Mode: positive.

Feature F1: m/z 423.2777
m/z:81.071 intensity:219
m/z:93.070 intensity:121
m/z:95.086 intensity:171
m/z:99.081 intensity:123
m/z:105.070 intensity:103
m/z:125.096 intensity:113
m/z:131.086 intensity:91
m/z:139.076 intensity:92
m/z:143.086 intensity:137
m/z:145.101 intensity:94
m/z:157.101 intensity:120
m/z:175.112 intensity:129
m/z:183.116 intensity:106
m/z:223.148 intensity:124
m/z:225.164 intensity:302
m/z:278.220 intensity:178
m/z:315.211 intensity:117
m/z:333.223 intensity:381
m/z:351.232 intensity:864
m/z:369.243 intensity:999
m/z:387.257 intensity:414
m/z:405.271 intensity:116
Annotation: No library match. Formula: undetermined. Losses from the precursor: 2 H2O to 387.257. Low-mass fragments fit 157.101 C12H13+, 145.101 C11H13+, 143.086 C11H11+, 131.086 C10H11+, 105.070 C8H9+, 99.081 C6H11O+, 95.086 C7H11+, 93.070 C7H9+, 81.071 C6H9+. RT 6.6 min.

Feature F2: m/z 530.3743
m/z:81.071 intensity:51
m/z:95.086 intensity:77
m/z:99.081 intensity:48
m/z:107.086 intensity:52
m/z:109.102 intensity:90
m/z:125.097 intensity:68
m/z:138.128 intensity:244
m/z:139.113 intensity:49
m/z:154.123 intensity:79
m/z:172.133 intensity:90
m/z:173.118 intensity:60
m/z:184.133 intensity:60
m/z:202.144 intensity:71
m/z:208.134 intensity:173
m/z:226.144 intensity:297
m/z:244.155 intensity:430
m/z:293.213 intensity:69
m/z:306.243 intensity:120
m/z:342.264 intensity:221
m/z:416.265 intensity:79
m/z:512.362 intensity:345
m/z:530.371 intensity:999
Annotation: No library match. Formula: undetermined. Low-mass fragments fit 139.113 C9H15O+, 138.128 C9H16N+, 125.097 C8H13O+, 109.102 C8H13+, 107.086 C8H11+, 99.081 C6H11O+, 95.086 C7H11+, 81.071 C6H9+. RT 6.7 min.

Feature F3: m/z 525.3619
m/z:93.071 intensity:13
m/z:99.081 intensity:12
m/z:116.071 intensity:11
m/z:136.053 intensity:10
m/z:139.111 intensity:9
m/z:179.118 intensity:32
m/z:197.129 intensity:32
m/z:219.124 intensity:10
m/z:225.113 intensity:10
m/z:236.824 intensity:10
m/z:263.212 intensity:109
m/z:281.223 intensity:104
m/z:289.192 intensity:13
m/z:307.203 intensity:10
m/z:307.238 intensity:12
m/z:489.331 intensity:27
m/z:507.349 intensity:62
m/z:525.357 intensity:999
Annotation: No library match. Formula: undetermined. Low-mass fragments fit 116.071 C5H10NO2+, 99.081 C6H11O+, 93.071 C7H9+. RT 6.5 min.

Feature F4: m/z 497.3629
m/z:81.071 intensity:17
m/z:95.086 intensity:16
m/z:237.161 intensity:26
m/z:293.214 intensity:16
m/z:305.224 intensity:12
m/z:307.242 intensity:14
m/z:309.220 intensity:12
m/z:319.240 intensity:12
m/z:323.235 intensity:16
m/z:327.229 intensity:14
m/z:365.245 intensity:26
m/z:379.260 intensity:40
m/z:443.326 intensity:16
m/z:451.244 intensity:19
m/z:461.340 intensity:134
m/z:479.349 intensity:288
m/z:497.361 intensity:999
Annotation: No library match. Ranked ion formulas (unconfirmed): C25H54O7P+ 0.15; C30H50NaO4+ 0.09. Low-mass fragments fit 95.086 C7H11+, 81.071 C6H9+. RT 6.6 min.

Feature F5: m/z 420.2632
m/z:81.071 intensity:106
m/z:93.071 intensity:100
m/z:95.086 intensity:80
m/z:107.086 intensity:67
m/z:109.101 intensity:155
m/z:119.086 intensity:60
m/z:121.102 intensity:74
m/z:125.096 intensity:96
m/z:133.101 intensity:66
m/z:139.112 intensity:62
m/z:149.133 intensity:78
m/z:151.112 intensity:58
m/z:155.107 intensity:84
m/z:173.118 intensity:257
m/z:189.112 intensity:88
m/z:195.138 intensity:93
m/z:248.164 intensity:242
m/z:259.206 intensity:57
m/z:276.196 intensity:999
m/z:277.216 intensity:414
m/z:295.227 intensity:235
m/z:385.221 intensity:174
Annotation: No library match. Formula: undetermined. Low-mass fragments fit 155.107 C9H15O2+, 149.133 C11H17+, 133.101 C10H13+, 121.102 C9H13+, 119.086 C9H11+, 109.101 C8H13+, 107.086 C8H11+, 95.086 C7H11+, 93.071 C7H9+, 81.071 C6H9+. RT 6.7 min.

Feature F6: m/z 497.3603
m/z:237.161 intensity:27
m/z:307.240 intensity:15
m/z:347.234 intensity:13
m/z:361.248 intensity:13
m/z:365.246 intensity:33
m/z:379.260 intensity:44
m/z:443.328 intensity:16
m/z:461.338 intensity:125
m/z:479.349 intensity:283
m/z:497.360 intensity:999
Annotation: Tentative composition C27H49N2O6+. A better scan would help confirm this. Estimated probability 0.70. RT 6.6 min.
Peak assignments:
  497.360 = C27H49N2O6+ precursor
  479.349 = C27H47N2O5+
  461.338 = C27H45N2O4+
  443.328 = C27H43N2O3+
  379.260 = C21H35N2O4+
  365.246 = C20H33N2O4+
  307.240 = C18H31N2O2+
  237.161 = C13H21N2O2+

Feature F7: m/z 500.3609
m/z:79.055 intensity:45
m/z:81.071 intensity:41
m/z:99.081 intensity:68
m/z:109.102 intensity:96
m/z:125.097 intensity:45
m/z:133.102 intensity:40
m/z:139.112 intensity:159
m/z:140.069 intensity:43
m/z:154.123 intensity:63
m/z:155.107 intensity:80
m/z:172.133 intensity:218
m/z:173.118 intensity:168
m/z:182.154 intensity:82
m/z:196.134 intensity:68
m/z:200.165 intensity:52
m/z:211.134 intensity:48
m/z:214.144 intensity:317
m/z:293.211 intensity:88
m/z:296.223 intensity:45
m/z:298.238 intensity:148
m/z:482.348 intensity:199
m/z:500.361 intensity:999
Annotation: Tentative composition C27H50NO7+. A better scan would help confirm this. Estimated probability 0.70. RT 6.7 min.
Peak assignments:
  500.361 = C27H50NO7+ precursor
  482.348 = C27H48NO6+
  298.238 = C17H32NO3+
  296.223 = C17H30NO3+
  293.211 = C18H29O3+
  214.144 = C11H20NO3+
  211.134 = C12H19O3+
  200.165 = C11H22NO2+
  196.134 = C11H18NO2+
  182.154 = C11H20NO+
  173.118 = C9H17O3+
  172.133 = C9H18NO2+
  155.107 = C9H15O2+
  154.123 = C9H16NO+
  139.112 = C9H15O+
  133.102 = C10H13+
  125.097 = C8H13O+
  109.102 = C8H13+
  99.081 = C6H11O+
  81.071 = C6H9+
  79.055 = C6H7+

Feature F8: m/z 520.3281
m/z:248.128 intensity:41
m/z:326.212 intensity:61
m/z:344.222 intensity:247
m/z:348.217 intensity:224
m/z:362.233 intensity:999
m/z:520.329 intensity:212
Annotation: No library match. Ranked ion formulas (unconfirmed): C29H46NO7+ 0.83. If C29H46NO7+: fragments: 362.233 C21H32NO4+, 348.217 C20H30NO4+, 344.222 C21H30NO3+, 326.212 C21H28NO2+, 248.128 C14H18NO3+. RT 6.5 min.

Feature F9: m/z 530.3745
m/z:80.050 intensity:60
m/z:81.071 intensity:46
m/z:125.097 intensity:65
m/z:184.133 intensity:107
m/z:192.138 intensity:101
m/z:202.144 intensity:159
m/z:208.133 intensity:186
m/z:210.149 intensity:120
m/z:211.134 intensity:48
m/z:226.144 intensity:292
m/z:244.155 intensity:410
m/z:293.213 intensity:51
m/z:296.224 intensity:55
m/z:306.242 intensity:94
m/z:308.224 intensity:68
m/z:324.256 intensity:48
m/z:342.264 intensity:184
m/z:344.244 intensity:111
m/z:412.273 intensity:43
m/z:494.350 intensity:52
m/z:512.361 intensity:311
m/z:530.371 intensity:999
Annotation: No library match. Formula: undetermined. Low-mass fragments fit 125.097 C8H13O+, 81.071 C6H9+, 80.050 C5H6N+. RT 6.6 min.

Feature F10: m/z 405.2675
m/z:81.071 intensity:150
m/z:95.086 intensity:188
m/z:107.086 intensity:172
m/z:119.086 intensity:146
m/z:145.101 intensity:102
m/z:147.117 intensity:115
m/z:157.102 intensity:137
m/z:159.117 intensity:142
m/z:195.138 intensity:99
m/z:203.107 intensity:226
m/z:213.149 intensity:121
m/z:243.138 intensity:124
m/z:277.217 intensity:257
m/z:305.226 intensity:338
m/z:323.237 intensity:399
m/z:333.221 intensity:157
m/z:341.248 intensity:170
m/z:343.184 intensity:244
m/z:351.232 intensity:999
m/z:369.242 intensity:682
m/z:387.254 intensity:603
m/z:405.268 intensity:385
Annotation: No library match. Formula: undetermined. Low-mass fragments fit 159.117 C12H15+, 157.102 C12H13+, 147.117 C11H15+, 145.101 C11H13+, 119.086 C9H11+, 107.086 C8H11+, 95.086 C7H11+, 81.071 C6H9+. RT 6.7 min.

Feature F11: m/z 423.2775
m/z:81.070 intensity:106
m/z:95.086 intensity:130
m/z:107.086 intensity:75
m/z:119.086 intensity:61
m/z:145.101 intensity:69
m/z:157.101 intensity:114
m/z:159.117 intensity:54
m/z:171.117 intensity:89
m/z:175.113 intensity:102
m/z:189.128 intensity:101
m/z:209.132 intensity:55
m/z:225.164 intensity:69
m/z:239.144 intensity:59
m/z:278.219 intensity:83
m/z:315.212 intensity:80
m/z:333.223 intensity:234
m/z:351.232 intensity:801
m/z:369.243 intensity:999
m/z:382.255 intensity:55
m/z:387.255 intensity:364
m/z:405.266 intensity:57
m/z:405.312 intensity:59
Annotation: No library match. Ranked ion formulas (unconfirmed): C25H35N4O2+ 0.10. Low-mass fragments fit 171.117 C13H15+, 159.117 C12H15+, 157.101 C12H13+, 145.101 C11H13+, 119.086 C9H11+, 107.086 C8H11+, 95.086 C7H11+, 81.070 C6H9+. RT 6.5 min.

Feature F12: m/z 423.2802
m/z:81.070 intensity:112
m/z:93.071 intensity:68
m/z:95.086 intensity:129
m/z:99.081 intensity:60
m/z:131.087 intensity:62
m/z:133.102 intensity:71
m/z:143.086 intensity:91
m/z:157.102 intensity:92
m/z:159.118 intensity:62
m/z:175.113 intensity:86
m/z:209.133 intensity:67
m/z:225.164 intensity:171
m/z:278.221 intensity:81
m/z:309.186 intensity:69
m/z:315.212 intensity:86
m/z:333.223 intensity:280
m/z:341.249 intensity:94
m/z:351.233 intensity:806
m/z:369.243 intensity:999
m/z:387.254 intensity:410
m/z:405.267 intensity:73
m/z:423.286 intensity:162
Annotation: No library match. Formula: undetermined. Low-mass fragments fit 159.118 C12H15+, 157.102 C12H13+, 143.086 C11H11+, 133.102 C10H13+, 131.087 C10H11+, 99.081 C6H11O+, 95.086 C7H11+, 93.071 C7H9+, 81.070 C6H9+. RT 6.6 min.

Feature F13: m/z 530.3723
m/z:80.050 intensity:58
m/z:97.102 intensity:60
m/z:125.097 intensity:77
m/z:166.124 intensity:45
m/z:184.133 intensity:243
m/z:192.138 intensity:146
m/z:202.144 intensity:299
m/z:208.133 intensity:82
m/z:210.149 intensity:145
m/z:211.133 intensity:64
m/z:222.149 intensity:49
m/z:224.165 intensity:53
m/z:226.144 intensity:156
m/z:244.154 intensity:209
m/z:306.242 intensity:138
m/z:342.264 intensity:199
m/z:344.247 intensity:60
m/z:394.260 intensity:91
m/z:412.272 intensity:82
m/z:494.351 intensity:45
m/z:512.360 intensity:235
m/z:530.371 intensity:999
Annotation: Tentative composition C28H52NO8+. A better scan would help confirm this. Estimated probability 0.78. RT 6.5 min.
Peak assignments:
  530.371 = C28H52NO8+ precursor
  512.360 = C28H50NO7+
  494.351 = C28H48NO6+
  412.272 = C22H38NO6+
  342.264 = C19H36NO4+
  306.242 = C19H32NO2+
  244.154 = C12H22NO4+
  226.144 = C12H20NO3+
  224.165 = C13H22NO2+
  222.149 = C13H20NO2+
  211.133 = C12H19O3+
  210.149 = C12H20NO2+
  208.133 = C12H18NO2+
  202.144 = C10H20NO3+
  192.138 = C12H18NO+
  184.133 = C10H18NO2+
  166.124 = C10H16NO+
  125.097 = C8H13O+
  97.102 = C7H13+
  80.050 = C5H6N+

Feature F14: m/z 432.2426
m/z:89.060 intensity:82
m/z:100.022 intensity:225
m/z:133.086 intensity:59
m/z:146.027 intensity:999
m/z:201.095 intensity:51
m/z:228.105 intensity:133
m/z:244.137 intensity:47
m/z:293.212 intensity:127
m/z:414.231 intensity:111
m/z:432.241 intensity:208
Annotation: Tentative composition C21H38NO6S+. A better scan would help confirm this. Estimated probability 0.73. RT 6.7 min.
Peak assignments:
  432.241 = C21H38NO6S+ precursor
  414.231 = C21H36NO5S+
  293.212 = C18H29O3+
  244.137 = C12H22NO2S+
  228.105 = C11H18NO2S+
  201.095 = C10H17O2S+
  146.027 = C5H8NO2S+
  100.022 = C4H6NS+
Ranked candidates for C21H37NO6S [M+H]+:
  8% CCCCCC(O)C(C=CC(=O)CCCCCCCC(=O)O)SCC(N)C(=O)O (in silico)
  4% CCCCCC1OC1C(CC(=O)CCCCCCCC(=O)O)SCC(N)C(=O)O (in silico)
  88% none of these

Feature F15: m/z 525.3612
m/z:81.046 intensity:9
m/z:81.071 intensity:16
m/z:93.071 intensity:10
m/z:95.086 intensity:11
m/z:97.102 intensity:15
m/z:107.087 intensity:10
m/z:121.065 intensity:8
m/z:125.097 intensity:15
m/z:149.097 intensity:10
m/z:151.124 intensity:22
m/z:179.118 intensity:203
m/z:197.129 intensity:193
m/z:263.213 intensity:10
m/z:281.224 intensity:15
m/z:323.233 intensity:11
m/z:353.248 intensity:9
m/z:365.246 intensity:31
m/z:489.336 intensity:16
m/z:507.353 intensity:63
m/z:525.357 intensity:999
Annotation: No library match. Formula: undetermined. Losses from the precursor: H2O to 507.353. Low-mass fragments fit 151.124 C9H15N2+, 125.097 C8H13O+, 97.102 C7H13+, 95.086 C7H11+, 93.071 C7H9+, 81.071 C6H9+. RT 6.5 min.

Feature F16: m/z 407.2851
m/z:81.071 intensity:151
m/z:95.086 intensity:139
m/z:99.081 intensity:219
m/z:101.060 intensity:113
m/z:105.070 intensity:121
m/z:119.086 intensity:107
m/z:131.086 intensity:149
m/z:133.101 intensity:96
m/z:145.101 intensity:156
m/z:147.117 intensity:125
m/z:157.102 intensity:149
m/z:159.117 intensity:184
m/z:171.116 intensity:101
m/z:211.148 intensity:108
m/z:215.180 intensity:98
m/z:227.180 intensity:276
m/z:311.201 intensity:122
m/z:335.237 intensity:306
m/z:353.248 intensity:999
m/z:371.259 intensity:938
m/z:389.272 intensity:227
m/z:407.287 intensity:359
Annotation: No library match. Formula: undetermined. Low-mass fragments fit 159.117 C12H15+, 157.102 C12H13+, 147.117 C11H15+, 145.101 C11H13+, 133.101 C10H13+, 131.086 C10H11+, 119.086 C9H11+, 105.070 C8H9+, 101.060 C5H9O2+, 99.081 C6H11O+, 95.086 C7H11+, 81.071 C6H9+. RT 6.5 min.

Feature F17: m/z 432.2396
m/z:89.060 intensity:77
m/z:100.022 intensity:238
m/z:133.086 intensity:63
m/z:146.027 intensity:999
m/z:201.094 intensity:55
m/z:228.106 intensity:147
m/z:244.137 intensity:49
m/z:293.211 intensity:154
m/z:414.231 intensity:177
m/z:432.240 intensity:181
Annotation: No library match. Ranked ion formulas (unconfirmed): C19H39NNaO6S+ 0.19. Losses from the precursor: H2O to 414.231. Low-mass fragments fit 89.060 C4H9O2+. RT 6.7 min.

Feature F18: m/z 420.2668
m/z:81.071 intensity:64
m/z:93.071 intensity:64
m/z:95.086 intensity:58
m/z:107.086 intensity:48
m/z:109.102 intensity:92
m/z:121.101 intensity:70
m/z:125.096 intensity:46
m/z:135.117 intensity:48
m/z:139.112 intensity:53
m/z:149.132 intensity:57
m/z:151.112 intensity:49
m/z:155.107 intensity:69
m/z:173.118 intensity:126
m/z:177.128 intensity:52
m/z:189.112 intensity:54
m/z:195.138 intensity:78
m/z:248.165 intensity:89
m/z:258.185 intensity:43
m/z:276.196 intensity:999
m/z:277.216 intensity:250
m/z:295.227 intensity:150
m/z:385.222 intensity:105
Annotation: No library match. Ranked ion formulas (unconfirmed): C24H39NO3P+ 0.11. Low-mass fragments fit 121.101 C9H13+, 109.102 C8H13+, 95.086 C7H11+, 93.071 C7H9+, 81.071 C6H9+. RT 6.6 min.

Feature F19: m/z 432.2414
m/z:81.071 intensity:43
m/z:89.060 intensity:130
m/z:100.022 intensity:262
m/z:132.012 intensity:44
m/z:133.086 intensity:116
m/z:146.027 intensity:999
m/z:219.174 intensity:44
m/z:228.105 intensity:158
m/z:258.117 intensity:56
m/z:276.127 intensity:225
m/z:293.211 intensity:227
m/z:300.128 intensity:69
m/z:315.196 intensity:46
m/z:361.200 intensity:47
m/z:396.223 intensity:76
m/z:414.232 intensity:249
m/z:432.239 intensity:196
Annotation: Likely formula C21H37NO6S ([M+H]+, ion C21H38NO6S+). A better scan would help confirm this. Estimated probability 0.83. RT 6.6 min.
Peak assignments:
  432.239 = C21H38NO6S+ precursor
  414.232 = C21H36NO5S+
  396.223 = C21H34NO4S+
  315.196 = C20H27O3+
  300.128 = C14H22NO4S+
  293.211 = C18H29O3+
  276.127 = C12H22NO4S+
  258.117 = C12H20NO3S+
  228.105 = C11H18NO2S+
  219.174 = C15H23O+
  146.027 = C5H8NO2S+
  132.012 = C4H6NO2S+
  100.022 = C4H6NS+
  81.071 = C6H9+
Ranked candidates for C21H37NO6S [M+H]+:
  10% CCCCCC(O)C(C=CC(=O)CCCCCCCC(=O)O)SCC(N)C(=O)O (in silico)
  6% CCCCCC1OC1C(CC(=O)CCCCCCCC(=O)O)SCC(N)C(=O)O (in silico)
  84% none of these

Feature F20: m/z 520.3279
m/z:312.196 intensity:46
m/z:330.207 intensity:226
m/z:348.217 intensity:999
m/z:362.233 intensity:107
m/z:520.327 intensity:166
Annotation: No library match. Ranked ion formulas (unconfirmed): C29H46NO7+ 0.85. If C29H46NO7+: assigned ions: 362.233 C21H32NO4+, 348.217 C20H30NO4+, 330.207 C20H28NO3+, 312.196 C20H26NO2+. RT 6.6 min.

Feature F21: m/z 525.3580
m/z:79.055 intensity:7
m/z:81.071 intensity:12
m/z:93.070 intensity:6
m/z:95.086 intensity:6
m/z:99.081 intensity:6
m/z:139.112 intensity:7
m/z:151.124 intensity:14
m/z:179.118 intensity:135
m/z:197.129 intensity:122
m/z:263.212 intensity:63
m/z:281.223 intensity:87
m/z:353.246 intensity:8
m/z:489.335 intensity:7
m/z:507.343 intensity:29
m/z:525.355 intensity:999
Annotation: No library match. Formula: undetermined. Low-mass fragments fit 151.124 C9H15N2+, 139.112 C9H15O+, 81.071 C6H9+, 79.055 C6H7+. RT 6.6 min.

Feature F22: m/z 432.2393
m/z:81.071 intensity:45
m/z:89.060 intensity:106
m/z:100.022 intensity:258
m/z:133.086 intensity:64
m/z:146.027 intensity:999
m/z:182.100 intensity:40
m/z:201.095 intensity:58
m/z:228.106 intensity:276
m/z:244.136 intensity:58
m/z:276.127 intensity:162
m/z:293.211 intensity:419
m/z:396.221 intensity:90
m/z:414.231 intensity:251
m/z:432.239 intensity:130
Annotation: Likely formula C21H37NO6S ([M+H]+, ion C21H38NO6S+). A better scan would help confirm this. Estimated probability 0.75. RT 6.5 min.
Peak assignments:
  432.239 = C21H38NO6S+ precursor
  414.231 = C21H36NO5S+
  396.221 = C21H34NO4S+
  293.211 = C18H29O3+
  276.127 = C12H22NO4S+
  228.106 = C11H18NO2S+
  201.095 = C10H17O2S+
  182.100 = C10H16NS+
  146.027 = C5H8NO2S+
  100.022 = C4H6NS+
  81.071 = C6H9+
Ranked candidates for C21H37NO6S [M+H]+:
  9% CCCCCC(O)C(C=CC(=O)CCCCCCCC(=O)O)SCC(N)C(=O)O (in silico)
  5% CCCCCC1OC1C(CC(=O)CCCCCCCC(=O)O)SCC(N)C(=O)O (in silico)
  86% none of these

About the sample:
Organism: Mus musculus
Acquired on: Q Exactive
Study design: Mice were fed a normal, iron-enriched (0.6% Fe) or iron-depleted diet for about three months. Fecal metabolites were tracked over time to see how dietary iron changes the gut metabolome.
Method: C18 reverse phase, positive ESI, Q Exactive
Extract: methanol-water (4:1)
Health: healthy
Material: feces
Title: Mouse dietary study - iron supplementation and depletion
